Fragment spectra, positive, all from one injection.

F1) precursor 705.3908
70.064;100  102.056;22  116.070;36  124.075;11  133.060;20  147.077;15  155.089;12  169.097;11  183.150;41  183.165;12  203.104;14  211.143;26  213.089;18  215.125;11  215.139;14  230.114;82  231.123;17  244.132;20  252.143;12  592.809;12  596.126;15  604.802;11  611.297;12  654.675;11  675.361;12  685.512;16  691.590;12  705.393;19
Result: By mass alone: 147.077 C5H11N2O3+, 116.070 C5H10NO2+, 102.056 C4H8NO2+. Eluted at 10.4 min.

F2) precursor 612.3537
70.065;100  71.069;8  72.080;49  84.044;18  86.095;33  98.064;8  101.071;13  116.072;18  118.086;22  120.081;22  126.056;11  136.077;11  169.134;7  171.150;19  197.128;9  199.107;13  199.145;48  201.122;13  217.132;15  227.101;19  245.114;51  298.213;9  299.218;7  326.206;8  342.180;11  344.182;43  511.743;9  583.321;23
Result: By mass alone: 171.150 C9H19N2O+, 169.134 C9H17N2O+, 120.081 C8H10N+, 118.086 C5H12NO2+, 101.071 C4H9N2O+, 84.044 C4H6NO+, 72.080 C4H10N+, 70.065 C4H8N+. Commonly read as 120.081 (phenylalanine immonium), 84.044 (glutamate or glutamine fragment), 70.065 (proline immonium), though other structures fit. Eluted at 10.5 min.

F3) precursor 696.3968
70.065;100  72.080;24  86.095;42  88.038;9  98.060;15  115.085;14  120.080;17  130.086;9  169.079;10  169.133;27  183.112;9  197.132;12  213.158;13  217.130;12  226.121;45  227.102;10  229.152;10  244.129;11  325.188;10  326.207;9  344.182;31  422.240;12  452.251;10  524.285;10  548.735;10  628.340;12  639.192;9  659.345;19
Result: Assigned ions: 344.182 C15H26N3O6+, 197.132 C15H17+, 120.080 C8H10N+, 98.060 C5H8NO+, 72.080 C4H10N+, 70.065 C4H8N+. Best ion formula, uncertain: C37H54N5O8+. Eluted at 10.5 min.

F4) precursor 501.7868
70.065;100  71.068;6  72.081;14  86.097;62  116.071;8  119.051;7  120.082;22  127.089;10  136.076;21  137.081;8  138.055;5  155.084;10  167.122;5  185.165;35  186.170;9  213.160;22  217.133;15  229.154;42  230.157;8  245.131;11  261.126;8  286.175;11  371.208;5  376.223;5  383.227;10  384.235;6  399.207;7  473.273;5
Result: By mass alone: 138.055 C7H8NO2+, 136.076 C8H10NO+, 120.082 C8H10N+, 116.071 C5H10NO2+, 86.097 C5H12N+, 72.081 C4H10N+, 70.065 C4H8N+. Commonly read as 136.076 (tyrosine immonium), 120.082 (phenylalanine immonium), 86.097 (leucine or isoleucine immonium), though other structures fit. Eluted at 10.5 min.

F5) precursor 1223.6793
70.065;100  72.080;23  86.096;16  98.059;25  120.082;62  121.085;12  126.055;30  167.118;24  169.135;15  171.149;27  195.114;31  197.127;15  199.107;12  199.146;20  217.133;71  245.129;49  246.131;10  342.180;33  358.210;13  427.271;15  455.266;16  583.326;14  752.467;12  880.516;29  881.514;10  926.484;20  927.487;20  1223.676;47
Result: By mass alone: 126.055 C6H8NO2+, 70.065 C4H8N+. Commonly read as 70.065 (proline immonium), though other structures fit. Eluted at 10.5 min.

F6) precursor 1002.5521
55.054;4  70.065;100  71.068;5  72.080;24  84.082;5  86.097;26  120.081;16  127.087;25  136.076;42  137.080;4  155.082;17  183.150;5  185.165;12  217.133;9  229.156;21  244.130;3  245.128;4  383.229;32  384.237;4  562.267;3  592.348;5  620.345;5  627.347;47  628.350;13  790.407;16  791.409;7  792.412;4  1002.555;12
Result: Peaks explained: 136.076 C8H10NO+, 127.087 C6H11N2O+, 86.097 C5H12N+, 70.065 C4H8N+. Best ion formula, uncertain: C49H72N13O10+. Eluted at 10.5 min.

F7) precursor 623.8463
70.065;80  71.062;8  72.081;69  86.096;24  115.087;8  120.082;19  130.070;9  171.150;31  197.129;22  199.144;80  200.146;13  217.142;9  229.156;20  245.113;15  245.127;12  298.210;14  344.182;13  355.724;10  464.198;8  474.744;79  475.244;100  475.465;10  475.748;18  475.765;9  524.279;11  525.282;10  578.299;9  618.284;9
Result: By mass alone: 171.150 C9H19N2O+, 115.087 C5H11N2O+, 72.081 C4H10N+, 70.065 C4H8N+. Commonly read as 70.065 (proline immonium), though other structures fit. Eluted at 10.5 min.

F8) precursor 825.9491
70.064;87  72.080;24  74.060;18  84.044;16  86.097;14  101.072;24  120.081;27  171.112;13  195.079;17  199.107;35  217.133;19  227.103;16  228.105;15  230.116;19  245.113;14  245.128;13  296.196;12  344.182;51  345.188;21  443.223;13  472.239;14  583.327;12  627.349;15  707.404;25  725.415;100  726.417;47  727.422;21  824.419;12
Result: By mass alone: 120.081 C8H10N+, 86.097 C5H12N+, 74.060 C3H8NO+, 72.080 C4H10N+. Commonly read as 120.081 (phenylalanine immonium), though other structures fit. Eluted at 10.5 min.

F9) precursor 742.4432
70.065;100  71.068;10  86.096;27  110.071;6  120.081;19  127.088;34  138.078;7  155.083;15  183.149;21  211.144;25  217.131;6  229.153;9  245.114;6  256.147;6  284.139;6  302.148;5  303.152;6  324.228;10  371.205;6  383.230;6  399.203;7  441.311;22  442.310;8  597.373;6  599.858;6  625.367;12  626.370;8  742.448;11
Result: By mass alone: 120.081 C8H10N+, 110.071 C5H8N3+, 86.096 C5H12N+, 70.065 C4H8N+. Commonly read as 120.081 (phenylalanine immonium), 86.096 (leucine or isoleucine immonium), 70.065 (proline immonium), though other structures fit. Eluted at 10.5 min.

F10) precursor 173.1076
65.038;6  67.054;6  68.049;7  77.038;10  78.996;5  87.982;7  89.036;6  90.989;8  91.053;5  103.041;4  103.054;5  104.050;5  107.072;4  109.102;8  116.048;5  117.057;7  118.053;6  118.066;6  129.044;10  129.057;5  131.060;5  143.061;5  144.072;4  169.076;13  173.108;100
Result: Neutral losses: C3H6 to 131.060. Assigned ions: 129.044 C8H5N2+, 77.038 C6H5+, 68.049 C4H6N+. Best ion formula, uncertain: C11H13N2+. Eluted at 10.5 min.

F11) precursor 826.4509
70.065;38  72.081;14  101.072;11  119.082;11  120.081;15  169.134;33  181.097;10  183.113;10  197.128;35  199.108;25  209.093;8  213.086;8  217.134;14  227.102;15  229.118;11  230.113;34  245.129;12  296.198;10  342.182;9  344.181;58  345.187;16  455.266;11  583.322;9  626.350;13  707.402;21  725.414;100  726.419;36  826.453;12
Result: By mass alone: 169.134 C9H17N2O+, 120.081 C8H10N+, 119.082 C4H11N2O2+, 72.081 C4H10N+, 70.065 C4H8N+. Commonly read as 120.081 (phenylalanine immonium), 70.065 (proline immonium), though other structures fit. Eluted at 10.5 min.

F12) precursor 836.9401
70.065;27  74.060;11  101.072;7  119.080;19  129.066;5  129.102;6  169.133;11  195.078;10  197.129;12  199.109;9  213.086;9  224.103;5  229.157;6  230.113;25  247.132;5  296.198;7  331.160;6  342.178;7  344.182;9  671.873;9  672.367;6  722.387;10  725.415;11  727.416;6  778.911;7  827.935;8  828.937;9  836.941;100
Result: By mass alone: 129.066 C5H9N2O2+, 101.072 C4H9N2O+, 74.060 C3H8NO+, 70.065 C4H8N+. Commonly read as 70.065 (proline immonium), though other structures fit. Eluted at 10.5 min.

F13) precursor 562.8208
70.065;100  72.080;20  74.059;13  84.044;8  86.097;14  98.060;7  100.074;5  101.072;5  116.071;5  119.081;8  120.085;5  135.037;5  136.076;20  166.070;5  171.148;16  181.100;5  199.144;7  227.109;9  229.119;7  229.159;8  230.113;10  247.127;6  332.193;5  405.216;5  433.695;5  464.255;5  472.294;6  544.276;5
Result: By mass alone: 136.076 C8H10NO+, 119.081 C4H11N2O2+, 116.071 C5H10NO2+, 86.097 C5H12N+, 84.044 C4H6NO+, 74.059 C3H8NO+, 70.065 C4H8N+. Commonly read as 136.076 (tyrosine immonium), 70.065 (proline immonium), though other structures fit. Eluted at 10.5 min.

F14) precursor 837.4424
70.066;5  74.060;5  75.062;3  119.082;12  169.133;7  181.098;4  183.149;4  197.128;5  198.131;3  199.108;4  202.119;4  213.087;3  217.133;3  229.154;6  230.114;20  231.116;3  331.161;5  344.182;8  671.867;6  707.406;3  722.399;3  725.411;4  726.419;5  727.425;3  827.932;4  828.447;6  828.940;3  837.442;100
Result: By mass alone: 119.082 C4H11N2O2+, 74.060 C3H8NO+, 70.066 C4H8N+. Commonly read as 70.066 (proline immonium), though other structures fit. Eluted at 10.5 min.

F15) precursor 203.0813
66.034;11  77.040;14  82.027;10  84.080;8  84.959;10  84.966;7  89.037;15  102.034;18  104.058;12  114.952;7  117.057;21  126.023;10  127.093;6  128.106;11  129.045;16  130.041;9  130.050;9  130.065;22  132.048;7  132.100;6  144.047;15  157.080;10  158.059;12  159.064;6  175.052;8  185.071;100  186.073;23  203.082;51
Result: Neutral losses: H2O to 185.071, CH3NO to 158.059. Peaks explained: 185.071 C11H9N2O+, 130.065 C9H8N+, 102.034 C7H4N+. Tentatively Vasicinone, O=c1c2ccccc2nc2n1CCC2O (C11H10N2O2, [M+H]+). Class: Diazanaphthalenes. Eluted at 10.5 min.
Ranked candidates for C11H10N2O2 [M+H]+: Vasicinone, O=c1c2ccccc2nc2n1CCC2O: 0.61; none of these: 0.39

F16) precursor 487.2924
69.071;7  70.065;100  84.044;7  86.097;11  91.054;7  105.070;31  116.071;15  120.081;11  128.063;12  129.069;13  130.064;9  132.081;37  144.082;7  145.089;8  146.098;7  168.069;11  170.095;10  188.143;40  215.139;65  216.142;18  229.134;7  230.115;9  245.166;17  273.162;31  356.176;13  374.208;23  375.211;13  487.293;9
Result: By mass alone: 132.081 C9H10N+, 120.081 C8H10N+, 116.071 C5H10NO2+, 105.070 C8H9+, 91.054 C7H7+, 86.097 C5H12N+, 84.044 C4H6NO+, 70.065 C4H8N+. Commonly read as 70.065 (proline immonium), though other structures fit. Eluted at 10.6 min.

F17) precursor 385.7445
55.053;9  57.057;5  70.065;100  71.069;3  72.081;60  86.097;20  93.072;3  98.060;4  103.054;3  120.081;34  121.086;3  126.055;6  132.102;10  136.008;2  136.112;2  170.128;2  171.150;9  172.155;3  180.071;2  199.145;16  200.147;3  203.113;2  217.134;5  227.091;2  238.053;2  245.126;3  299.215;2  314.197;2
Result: By mass alone: 171.150 C9H19N2O+, 126.055 C6H8NO2+, 120.081 C8H10N+, 86.097 C5H12N+, 72.081 C4H10N+, 70.065 C4H8N+. Commonly read as 120.081 (phenylalanine immonium), 86.097 (leucine or isoleucine immonium), 70.065 (proline immonium), though other structures fit. Eluted at 10.6 min.

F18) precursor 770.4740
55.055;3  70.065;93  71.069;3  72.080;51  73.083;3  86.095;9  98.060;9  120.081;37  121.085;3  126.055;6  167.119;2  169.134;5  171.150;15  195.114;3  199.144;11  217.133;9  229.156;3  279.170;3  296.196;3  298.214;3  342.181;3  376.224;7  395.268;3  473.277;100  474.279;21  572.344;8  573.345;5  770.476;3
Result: By mass alone: 171.150 C9H19N2O+, 169.134 C9H17N2O+, 126.055 C6H8NO2+, 120.081 C8H10N+, 98.060 C5H8NO+, 72.080 C4H10N+, 70.065 C4H8N+. Commonly read as 120.081 (phenylalanine immonium), 70.065 (proline immonium), though other structures fit. Eluted at 10.6 min.

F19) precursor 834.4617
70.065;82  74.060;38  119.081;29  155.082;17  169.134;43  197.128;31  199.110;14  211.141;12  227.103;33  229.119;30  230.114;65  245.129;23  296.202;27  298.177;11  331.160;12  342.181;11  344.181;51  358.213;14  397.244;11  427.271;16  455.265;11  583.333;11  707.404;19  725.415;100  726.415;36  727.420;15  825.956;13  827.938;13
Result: By mass alone: 169.134 C9H17N2O+, 155.082 C7H11N2O2+, 119.081 C4H11N2O2+, 74.060 C3H8NO+, 70.065 C4H8N+. Commonly read as 70.065 (proline immonium), though other structures fit. Eluted at 10.6 min.

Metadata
Sample origin: Pseudomonas aeruginosa
Acquired on: timsTOF Pro
Study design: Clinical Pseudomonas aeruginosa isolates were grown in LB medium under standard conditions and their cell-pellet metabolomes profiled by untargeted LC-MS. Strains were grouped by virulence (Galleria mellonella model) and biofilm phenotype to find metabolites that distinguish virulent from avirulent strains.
Extract: methanol
Medium: LB medium
Method: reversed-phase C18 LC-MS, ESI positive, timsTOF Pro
Time: grown to OD600 about 2
Strain: isolate ESP058
Material: bacterial cell pellet
Data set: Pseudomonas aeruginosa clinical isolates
Keywords: Pseudomonas aeruginosa
MassIVE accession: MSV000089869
